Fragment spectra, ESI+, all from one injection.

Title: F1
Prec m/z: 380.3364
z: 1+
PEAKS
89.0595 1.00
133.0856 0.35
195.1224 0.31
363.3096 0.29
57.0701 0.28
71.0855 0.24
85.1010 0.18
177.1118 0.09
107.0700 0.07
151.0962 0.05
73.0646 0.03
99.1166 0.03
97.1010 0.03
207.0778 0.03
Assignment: [M+NH4]+ of C20H42O5; a weak lead is 3,6,9,12-Tetraoxatetracosan-1-ol, CCCCCCCCCCCCOCCOCCOCCOCCO or something close to it. Class: Organooxygen compounds. Confidence 0.69. Retention time: 11.4 min.
Fragment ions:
57.0701 = C4H9+
71.0855 = C5H11+
85.1010 = C6H13+
107.0700 = C4H11O3+
151.0962 = C6H15O4+
195.1224 = C8H19O5+
363.3096 = C20H43O5+
Ranked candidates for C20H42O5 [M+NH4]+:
3,6,9,12-Tetraoxatetracosan-1-ol, CCCCCCCCCCCCOCCOCCOCCOCCO, p=0.69
2-[2-[2-[2-(3-methylundecoxy)ethoxy]ethoxy]ethoxy]ethanol, CCCCCCCCC(C)CCOCCOCCOCCOCCO, p=0.06
none of these, p=0.25

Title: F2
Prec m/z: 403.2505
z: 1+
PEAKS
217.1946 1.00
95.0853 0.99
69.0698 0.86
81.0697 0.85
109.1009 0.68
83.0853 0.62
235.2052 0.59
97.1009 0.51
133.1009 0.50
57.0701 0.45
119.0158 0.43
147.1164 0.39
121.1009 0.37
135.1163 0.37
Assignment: Small ions: 147.1164 C11H15+, 135.1163 C10H15+, 133.1009 C10H13+, 121.1009 C9H13+, 109.1009 C8H13+, 97.1009 C7H13+, 95.0853 C7H11+, 83.0853 C6H11+, 81.0697 C6H9+, 69.0698 C5H9+, 57.0701 C4H9+. Candidate ion formulas, none certain: C21H39O5S+ (100% of fragment height); C24H36ClN2O+ (92% of fragment height). Retention time: 11.3 min.

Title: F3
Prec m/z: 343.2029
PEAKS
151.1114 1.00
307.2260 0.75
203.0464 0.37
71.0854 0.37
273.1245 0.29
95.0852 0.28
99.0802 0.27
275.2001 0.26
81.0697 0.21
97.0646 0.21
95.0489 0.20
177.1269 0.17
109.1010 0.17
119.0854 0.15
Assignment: Precursor loses HCl to 307.2260. Small ions: 151.1114 C10H15O+, 119.0854 C9H11+, 109.1010 C8H13+, 99.0802 C6H11O+, 97.0646 C6H9O+, 95.0852 C7H11+, 95.0489 C6H7O+, 81.0697 C6H9+, 71.0854 C5H11+. Retention time: 11.2 min.

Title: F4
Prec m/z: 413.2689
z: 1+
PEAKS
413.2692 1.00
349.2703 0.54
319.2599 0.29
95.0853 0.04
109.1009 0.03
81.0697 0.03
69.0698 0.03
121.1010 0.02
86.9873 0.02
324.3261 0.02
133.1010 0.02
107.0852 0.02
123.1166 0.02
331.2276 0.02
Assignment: Small ions: 109.1009 C8H13+, 95.0853 C7H11+, 81.0697 C6H9+. Retention time: 11.3 min.

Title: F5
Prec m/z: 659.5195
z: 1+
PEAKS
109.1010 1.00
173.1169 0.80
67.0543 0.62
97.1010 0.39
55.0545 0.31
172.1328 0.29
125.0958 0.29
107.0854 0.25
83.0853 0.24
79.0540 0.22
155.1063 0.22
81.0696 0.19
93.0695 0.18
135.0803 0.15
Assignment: Ion formula probably C36H71N2O8+. This ion alone may not settle the call. Confidence 0.72. Retention time: 11.3 min.
Fragment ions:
55.0545 = C4H7+
67.0543 = C5H7+
79.0540 = C6H7+
81.0696 = C6H9+
83.0853 = C6H11+
93.0695 = C7H9+
97.1010 = C7H13+
107.0854 = C8H11+
109.1010 = C8H13+
125.0958 = C8H13O+
135.0803 = C9H11O+
155.1063 = C9H15O2+
172.1328 = C9H18NO2+
173.1169 = C9H17O3+

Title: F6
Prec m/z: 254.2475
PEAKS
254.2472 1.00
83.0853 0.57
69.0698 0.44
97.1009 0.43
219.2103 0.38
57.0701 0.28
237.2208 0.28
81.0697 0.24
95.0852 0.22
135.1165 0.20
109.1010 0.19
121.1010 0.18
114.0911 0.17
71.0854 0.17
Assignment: Likely formula C16H31NO ([M+H]+, ion C16H32NO+). Class: Fatty Acyls. Confidence 0.75. Retention time: 11.4 min.
Fragment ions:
57.0701 = C4H9+
69.0698 = C5H9+
71.0854 = C5H11+
81.0697 = C6H9+
83.0853 = C6H11+
95.0852 = C7H11+
97.1009 = C7H13+
109.1010 = C8H13+
114.0911 = C6H12NO+
121.1010 = C9H13+
135.1165 = C10H15+
219.2103 = C16H27+
237.2208 = C16H29O+
254.2472 = precursor

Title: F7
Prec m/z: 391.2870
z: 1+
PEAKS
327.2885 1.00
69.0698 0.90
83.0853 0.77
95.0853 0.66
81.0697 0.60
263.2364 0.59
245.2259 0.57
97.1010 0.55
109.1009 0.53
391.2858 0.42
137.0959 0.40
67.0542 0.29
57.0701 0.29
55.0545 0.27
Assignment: Candidate ion formulas, none certain: C21H43O4S+ (100% of fragment height). The first would be C21H42O4S as [M+H]+. If C21H43O4S+: fragment formulas: 327.2885 C20H39O3+, 263.2364 C18H31O+, 245.2259 C18H29+, 137.0959 C9H13O+, 109.1009 C8H13+, 97.1010 C7H13+, 95.0853 C7H11+, 83.0853 C6H11+, 81.0697 C6H9+, 69.0698 C5H9+, 67.0542 C5H7+, 57.0701 C4H9+, 55.0545 C4H7+. Retention time: 11.3 min.

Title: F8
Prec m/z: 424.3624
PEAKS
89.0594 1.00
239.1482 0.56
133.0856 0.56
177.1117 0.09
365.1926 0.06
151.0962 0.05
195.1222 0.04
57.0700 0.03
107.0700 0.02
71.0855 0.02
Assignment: Likely Laureth-5, CCCCCCCCCCCCOCCOCCOCCOCCOCCO or a close isomer (C22H46O6, [M+NH4]+). Class: Organooxygen compounds. Confidence 0.77. Retention time: 11.2 min.
Fragment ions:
151.0962 = C6H15O4+
195.1222 = C8H19O5+
239.1482 = C10H23O6+
Ranked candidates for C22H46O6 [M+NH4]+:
Laureth-5, CCCCCCCCCCCCOCCOCCOCCOCCOCCO, p=0.49
CCCCCCCCCCC(C)OCCOCCOCCOCCOCCO, p=0.17
CCCCCCCCCC(CC)OCCOCCOCCOCCOCCO, p=0.09
CCCCCCCC(CCCC)OCCOCCOCCOCCOCCO, p=0.04
none of these, p=0.21

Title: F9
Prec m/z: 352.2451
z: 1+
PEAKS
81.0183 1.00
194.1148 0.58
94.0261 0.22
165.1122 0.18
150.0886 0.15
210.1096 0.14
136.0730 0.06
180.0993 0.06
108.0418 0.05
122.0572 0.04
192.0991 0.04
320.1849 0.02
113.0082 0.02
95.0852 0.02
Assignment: Likely formula C18H35NO4 ([M+Na]+, ion C18H35NNaO4+). Confidence 0.78. Retention time: 11.2 min.
Fragment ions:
81.0183 = CH5O4+
94.0261 = C3H5NNaO+
108.0418 = C4H7NNaO+
122.0572 = C5H9NNaO+
136.0730 = C6H11NNaO+
150.0886 = C7H13NNaO+
165.1122 = C7H17O4+
180.0993 = C8H15NNaO2+
194.1148 = C9H17NNaO2+
210.1096 = C9H17NNaO3+
Ranked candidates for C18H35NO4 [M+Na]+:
CCCCCCCCC1OOC(CCCCCCCC(N)=O)O1 (in silico), p=0.19
none of these, p=0.81

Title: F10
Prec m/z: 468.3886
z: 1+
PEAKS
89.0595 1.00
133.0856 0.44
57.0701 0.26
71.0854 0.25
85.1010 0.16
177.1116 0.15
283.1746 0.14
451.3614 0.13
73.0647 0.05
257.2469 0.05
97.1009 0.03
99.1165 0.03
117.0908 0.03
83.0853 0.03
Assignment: [M+NH4]+ of C24H50O7; a weak lead is Hexaethylene glycol monododecyl ether, CCCCCCCCCCCCOCCOCCOCCOCCOCCOCCO or something close to it. Class: Organooxygen compounds. Confidence 0.57. Retention time: 11.3 min.
Fragment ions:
57.0701 = C4H9+
71.0854 = C5H11+
73.0647 = C4H9O+
85.1010 = C6H13+
257.2469 = C16H33O2+
283.1746 = C12H27O7+
451.3614 = C24H51O7+
Ranked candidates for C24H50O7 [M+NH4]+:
Hexaethylene glycol monododecyl ether, CCCCCCCCCCCCOCCOCCOCCOCCOCCOCCO, p=0.57
none of these, p=0.43

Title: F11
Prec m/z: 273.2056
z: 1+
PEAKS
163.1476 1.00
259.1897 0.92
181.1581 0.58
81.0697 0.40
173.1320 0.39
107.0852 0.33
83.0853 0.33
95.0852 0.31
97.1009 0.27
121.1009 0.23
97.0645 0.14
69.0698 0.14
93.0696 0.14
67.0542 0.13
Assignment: Likely formula C15H28O4 ([M+H]+, ion C15H29O4+). Class: Fatty Acyls. Confidence 0.99. Retention time: 11.0 min.
Fragment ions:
67.0542 = C5H7+
69.0698 = C5H9+
81.0697 = C6H9+
83.0853 = C6H11+
93.0696 = C7H9+
95.0852 = C7H11+
97.0645 = C6H9O+
97.1009 = C7H13+
107.0852 = C8H11+
121.1009 = C9H13+
163.1476 = C12H19+
173.1320 = C13H17+
181.1581 = C12H21O+
259.1897 = C14H27O4+
Ranked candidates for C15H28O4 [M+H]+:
Dimethyl brassylate, COC(=O)CCCCCCCCCCCC(=O)OC, p=0.15
none of these, p=0.85

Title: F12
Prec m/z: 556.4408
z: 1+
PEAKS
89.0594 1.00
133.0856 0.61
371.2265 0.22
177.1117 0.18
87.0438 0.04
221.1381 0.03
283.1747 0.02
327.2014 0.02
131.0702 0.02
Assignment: Likely Octaethylene glycol monododecyl ether, CCCCCCCCCCCCOCCOCCOCCOCCOCCOCCOCCOCCO or a close isomer (C28H58O9, [M+NH4]+). Class: Organooxygen compounds. Confidence 0.75. Retention time: 11.1 min.
Fragment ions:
89.0594 = C4H9O2+
133.0856 = C6H13O3+
177.1117 = C8H17O4+
371.2265 = C16H35O9+
Ranked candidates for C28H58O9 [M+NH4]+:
Octaethylene glycol monododecyl ether, CCCCCCCCCCCCOCCOCCOCCOCCOCCOCCOCCOCCO, p=0.75
none of these, p=0.25

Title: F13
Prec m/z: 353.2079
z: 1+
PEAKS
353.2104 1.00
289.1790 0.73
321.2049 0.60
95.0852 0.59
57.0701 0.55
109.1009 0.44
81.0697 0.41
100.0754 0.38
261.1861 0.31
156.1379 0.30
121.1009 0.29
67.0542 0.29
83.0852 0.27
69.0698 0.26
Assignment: Likely formula C21H30O3 ([M+Na]+, ion C21H30NaO3+). Confidence 0.85. Retention time: 11.1 min.
Fragment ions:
57.0701 = C4H9+
67.0542 = C5H7+
69.0698 = C5H9+
81.0697 = C6H9+
83.0852 = C6H11+
95.0852 = C7H11+
109.1009 = C8H13+
121.1009 = C9H13+
289.1790 = C18H25O3+
353.2104 = precursor

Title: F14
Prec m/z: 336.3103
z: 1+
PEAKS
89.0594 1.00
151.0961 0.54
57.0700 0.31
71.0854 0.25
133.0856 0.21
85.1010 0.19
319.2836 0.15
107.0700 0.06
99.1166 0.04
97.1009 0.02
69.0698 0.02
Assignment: [M+NH4]+ of C18H38O4; a weak lead is Triethylene Glycol Monododecyl Ether, CCCCCCCCCCCCOCCOCCOCCO or something close to it. Class: Organooxygen compounds. Confidence 0.68. Retention time: 11.4 min.
Fragment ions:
57.0700 = C4H9+
71.0854 = C5H11+
85.1010 = C6H13+
99.1166 = C7H15+
107.0700 = C4H11O3+
151.0961 = C6H15O4+
319.2836 = C18H39O4+
Ranked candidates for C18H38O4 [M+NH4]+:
Triethylene Glycol Monododecyl Ether, CCCCCCCCCCCCOCCOCCOCCO, p=0.68
2-[2-[2-(10-methylundecoxy)ethoxy]ethoxy]ethanol, CC(C)CCCCCCCCCOCCOCCOCCO, p=0.03
none of these, p=0.29

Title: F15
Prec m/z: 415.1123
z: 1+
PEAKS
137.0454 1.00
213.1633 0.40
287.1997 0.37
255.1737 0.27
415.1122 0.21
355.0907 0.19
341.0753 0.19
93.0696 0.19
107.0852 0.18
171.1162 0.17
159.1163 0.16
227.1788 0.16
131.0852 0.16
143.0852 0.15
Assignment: Precursor loses C2H4O2 to 355.0907. Small ions: 171.1162 C13H15+, 159.1163 C12H15+, 143.0852 C11H11+, 137.0454 C5H5N4O+, 131.0852 C10H11+, 107.0852 C8H11+, 93.0696 C7H9+. Retention time: 11.0 min.

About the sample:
Source given for the study: environmental samples
Study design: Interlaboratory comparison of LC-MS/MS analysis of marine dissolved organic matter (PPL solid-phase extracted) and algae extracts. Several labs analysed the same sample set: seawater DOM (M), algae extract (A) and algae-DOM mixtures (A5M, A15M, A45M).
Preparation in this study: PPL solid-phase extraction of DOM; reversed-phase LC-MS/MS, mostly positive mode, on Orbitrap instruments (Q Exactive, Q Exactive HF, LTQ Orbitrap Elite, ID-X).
This injection: extract: PPL solid-phase extraction; method: laboratory 16; material: algae extract 45% in marine DOM
Study: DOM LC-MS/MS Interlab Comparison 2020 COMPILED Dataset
